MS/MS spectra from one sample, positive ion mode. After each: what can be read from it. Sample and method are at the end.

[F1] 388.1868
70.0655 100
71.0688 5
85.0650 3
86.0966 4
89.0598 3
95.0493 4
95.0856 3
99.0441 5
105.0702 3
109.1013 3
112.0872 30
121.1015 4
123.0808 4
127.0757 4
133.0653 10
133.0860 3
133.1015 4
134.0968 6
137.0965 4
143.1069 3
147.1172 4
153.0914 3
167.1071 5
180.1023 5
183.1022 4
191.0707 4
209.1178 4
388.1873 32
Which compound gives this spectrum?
Ranked ion formulas (unconfirmed): C20H26N3O5+ (96% of fragment height). If right, neutral C20H25N3O5, [M+H]+. Under C20H26N3O5+: assigned ions: 191.0707 C11H11O3+, 180.1023 C10H14NO2+, 167.1071 C10H15O2+, 134.0968 C9H12N+, 133.0653 C9H9O+, 123.0808 C8H11O+, 112.0872 C5H10N3+, 99.0441 C5H7O2+, 95.0493 C6H7O+, 70.0655 C4H8N+. It comes off at 186 s.

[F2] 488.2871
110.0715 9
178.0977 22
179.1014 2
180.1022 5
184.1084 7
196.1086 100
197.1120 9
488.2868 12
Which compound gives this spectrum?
By mass alone: 110.0715 C5H8N3+. Ranked ion formulas (unconfirmed): C25H38N5O5+ (100% of fragment height). It comes off at 197 s.

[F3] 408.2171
59.0496 4 C3H7O+
70.0654 3 C4H8N+
72.0810 3 C4H10N+
73.0287 6 C3H5O2+
80.0546 5
87.0441 11 C4H7O2+
89.0598 26
90.0632 2
93.0699 2 C7H9+
95.0855 2
97.0650 2
102.0676 4
103.0391 16 C4H7O3+
103.0754 2
124.0808 2
131.0705 2 C6H11O3+
133.0862 13
164.1436 53 C11H18N+
165.1466 7
176.0708 2
177.1124 4
182.1543 45 C11H20NO+
183.1577 4
199.1256 2
217.1072 1
221.1384 1
246.1126 2
408.2170 100 C25H30NO4+ (precursor)
What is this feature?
Ion C25H30NO4+, likely [M]+ of C25H30NO4; structure open. Confidence 0.80. It comes off at 179 s.
Chance of each structure: O=C(OC1CC2CCC(C1)[N+]21CCCC1)C(O)(c1ccccc1)c1ccc(O)cc1 as [M]+ (in silico), p=5% | CN1CC(CCOC(=O)C(O)(c2ccccc2)c2cccc(O)c2)C2C=CCCC21 as [M+H]+ (in silico), p=4% | O=C(OC1CC2CCC(C1)[N+]21CCCC1)C(O)(c1ccccc1)c1cccc(O)c1 as [M]+ (in silico), p=3% | none of these, p=88%

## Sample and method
Source: Homo sapiens
MS platform: Q Exactive
Study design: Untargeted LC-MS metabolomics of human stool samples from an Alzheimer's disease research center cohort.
Material: stool
Title: U19 Stanford ADRC Samples
